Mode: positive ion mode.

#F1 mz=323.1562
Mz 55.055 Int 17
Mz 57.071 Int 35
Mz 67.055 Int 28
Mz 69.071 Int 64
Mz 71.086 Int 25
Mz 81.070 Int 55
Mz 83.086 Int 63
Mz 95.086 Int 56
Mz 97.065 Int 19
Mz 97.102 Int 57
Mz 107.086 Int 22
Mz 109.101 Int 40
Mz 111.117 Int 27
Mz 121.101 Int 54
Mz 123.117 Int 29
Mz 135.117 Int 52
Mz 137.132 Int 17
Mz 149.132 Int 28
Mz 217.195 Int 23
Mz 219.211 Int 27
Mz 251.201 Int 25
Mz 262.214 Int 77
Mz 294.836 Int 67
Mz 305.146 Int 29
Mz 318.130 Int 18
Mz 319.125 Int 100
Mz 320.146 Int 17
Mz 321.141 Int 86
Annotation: Precursor loses H2O to 305.146. Small ions: 137.132 C10H17+, 135.117 C10H15+, 123.117 C9H15+, 121.101 C9H13+, 111.117 C8H15+, 109.101 C8H13+, 107.086 C8H11+, 97.102 C7H13+, 97.065 C6H9O+, 95.086 C7H11+, 83.086 C6H11+, 81.070 C6H9+, 71.086 C5H11+, 69.071 C5H9+, 67.055 C5H7+, 55.055 C4H7+. RT = 32.8 min

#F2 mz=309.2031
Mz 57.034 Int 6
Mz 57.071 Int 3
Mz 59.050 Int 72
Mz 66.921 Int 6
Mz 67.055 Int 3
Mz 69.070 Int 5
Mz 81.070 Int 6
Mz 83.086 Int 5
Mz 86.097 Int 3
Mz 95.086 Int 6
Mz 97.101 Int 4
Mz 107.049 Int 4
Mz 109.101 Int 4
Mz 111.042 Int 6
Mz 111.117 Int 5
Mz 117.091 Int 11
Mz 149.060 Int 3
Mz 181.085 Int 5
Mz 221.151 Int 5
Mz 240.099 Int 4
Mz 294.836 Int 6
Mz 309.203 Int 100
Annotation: C16H30NaO4+; most likely C16H30O4 as [M+Na]+. No structure assigned. Confidence 0.81. RT = 32.8 min.
Peaks:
- 57.034 C3H5O+
- 57.071 C4H9+
- 59.050 C3H7O+
- 67.055 C5H7+
- 69.070 C5H9+
- 81.070 C6H9+
- 83.086 C6H11+
- 95.086 C7H11+
- 97.101 C7H13+
- 107.049 C7H7O+
- 109.101 C8H13+
- 111.042 C4H8NaO2+
- 111.117 C8H15+
- 117.091 C6H13O2+
- 221.151 C12H22NaO2+ loss of C4H8O2
- 309.203 C16H30NaO4+ precursor
Structure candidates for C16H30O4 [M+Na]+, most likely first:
- 3-butanoyloxydodecanoic acid, CCCCCCCCCC(CC(=O)O)OC(=O)CCC, p=0.16
- CCCCCCCCCCC(OC(=O)CCC)C(=O)O (in silico), p=0.03
- none of these, p=0.81

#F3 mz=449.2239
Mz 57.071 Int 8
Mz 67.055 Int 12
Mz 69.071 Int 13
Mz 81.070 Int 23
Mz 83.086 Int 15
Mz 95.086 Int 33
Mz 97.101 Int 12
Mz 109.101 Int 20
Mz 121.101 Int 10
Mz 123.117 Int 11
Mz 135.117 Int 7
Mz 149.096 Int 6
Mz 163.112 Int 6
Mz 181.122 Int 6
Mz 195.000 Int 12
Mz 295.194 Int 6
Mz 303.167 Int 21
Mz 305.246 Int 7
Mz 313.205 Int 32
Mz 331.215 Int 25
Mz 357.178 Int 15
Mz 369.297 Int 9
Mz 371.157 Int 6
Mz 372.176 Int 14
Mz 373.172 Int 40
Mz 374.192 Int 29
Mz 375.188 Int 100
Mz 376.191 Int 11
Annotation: Precursor loses C6H10O4 to 303.167. Small ions: 149.096 C10H13O+, 123.117 C9H15+, 121.101 C9H13+, 109.101 C8H13+, 97.101 C7H13+, 95.086 C7H11+, 83.086 C6H11+, 81.070 C6H9+, 69.071 C5H9+, 67.055 C5H7+. RT = 32.8 min

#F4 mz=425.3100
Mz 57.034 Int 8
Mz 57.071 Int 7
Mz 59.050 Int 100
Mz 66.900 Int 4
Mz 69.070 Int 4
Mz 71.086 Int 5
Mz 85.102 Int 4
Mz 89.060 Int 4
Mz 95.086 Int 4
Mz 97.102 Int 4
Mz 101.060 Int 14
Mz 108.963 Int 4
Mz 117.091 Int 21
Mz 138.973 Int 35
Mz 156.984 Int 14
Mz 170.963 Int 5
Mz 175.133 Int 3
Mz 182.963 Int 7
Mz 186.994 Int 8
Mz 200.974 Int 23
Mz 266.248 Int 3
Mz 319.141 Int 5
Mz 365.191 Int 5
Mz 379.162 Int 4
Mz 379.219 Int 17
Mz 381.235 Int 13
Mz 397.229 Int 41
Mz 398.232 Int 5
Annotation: Tentatively PPG (7), CC(O)COC(C)COC(C)COC(C)COC(C)COC(C)COC(C)CO (C21H44O8, [M+H]+). RT = 32.8 min

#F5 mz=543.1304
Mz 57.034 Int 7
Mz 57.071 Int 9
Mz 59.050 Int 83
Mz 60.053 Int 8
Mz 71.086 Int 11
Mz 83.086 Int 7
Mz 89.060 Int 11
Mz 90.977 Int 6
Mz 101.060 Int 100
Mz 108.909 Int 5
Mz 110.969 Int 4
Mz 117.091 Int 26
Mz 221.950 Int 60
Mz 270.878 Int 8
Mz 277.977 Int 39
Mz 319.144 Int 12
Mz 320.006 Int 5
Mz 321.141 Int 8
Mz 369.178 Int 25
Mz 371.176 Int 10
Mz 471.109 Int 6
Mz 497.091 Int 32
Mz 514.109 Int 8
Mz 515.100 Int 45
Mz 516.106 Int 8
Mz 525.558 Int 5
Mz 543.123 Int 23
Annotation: Precursor loses C2H4 to 515.100, C2H6O to 497.091. Small ions: 117.091 C6H13O2+, 101.060 C5H9O2+, 89.060 C4H9O2+, 83.086 C6H11+, 71.086 C5H11+. RT = 32.8 min

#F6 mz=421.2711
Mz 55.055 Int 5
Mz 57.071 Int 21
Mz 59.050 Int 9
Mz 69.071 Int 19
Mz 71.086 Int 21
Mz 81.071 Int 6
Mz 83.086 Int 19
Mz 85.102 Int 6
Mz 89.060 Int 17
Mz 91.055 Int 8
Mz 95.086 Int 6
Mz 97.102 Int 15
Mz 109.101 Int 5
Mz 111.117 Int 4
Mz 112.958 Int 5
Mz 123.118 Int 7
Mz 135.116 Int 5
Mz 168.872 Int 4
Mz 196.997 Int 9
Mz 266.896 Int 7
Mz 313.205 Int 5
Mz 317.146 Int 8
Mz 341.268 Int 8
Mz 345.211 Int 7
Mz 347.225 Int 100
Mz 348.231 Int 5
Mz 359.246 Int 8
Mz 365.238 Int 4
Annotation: The ion is C23H42KO4+. Likely class: Glycerolipids. Another ion of the same compound would help confirm this. Confidence 0.92. RT = 32.8 min.
Peaks:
- 55.055 C4H7+
- 57.071 C4H9+
- 59.050 C3H7O+
- 69.071 C5H9+
- 71.086 C5H11+
- 81.071 C6H9+
- 83.086 C6H11+
- 85.102 C6H13+
- 91.055 C7H7+
- 95.086 C7H11+
- 97.102 C7H13+
- 109.101 C8H13+
- 111.117 C8H15+
- 123.118 C9H15+

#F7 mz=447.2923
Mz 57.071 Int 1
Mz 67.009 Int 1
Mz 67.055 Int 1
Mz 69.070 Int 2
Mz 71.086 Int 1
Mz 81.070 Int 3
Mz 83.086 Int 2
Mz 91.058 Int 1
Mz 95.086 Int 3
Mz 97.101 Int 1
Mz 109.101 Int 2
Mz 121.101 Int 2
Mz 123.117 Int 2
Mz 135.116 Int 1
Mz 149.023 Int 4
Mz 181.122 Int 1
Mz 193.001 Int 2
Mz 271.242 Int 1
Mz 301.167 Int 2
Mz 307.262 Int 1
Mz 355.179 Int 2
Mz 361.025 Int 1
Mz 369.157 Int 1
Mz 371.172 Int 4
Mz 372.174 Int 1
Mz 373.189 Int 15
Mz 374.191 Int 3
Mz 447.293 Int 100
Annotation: The ion is C21H44NaO8+. Another ion of the same compound would help confirm this. RT = 32.9 min

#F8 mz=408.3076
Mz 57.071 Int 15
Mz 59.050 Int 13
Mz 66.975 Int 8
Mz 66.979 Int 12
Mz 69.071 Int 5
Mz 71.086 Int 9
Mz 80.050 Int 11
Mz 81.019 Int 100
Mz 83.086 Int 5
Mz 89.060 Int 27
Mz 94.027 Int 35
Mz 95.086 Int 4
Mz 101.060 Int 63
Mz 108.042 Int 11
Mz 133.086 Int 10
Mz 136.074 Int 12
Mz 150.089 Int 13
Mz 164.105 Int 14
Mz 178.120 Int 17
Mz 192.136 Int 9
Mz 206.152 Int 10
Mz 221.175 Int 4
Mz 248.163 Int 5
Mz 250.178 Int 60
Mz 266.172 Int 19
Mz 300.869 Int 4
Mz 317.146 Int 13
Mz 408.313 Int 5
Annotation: Small ions: 133.086 C6H13O3+, 101.060 C5H9O2+, 89.060 C4H9O2+, 83.086 C6H11+, 80.050 C5H6N+, 71.086 C5H11+. RT = 32.9 min

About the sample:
Organism: Vulcanidas insolatus
Instrument: Q Exactive
Study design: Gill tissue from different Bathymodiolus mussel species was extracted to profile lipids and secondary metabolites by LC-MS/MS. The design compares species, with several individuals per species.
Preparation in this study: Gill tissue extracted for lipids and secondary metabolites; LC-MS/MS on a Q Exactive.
Material: gill tissue
Study: Bathymodiolus comp
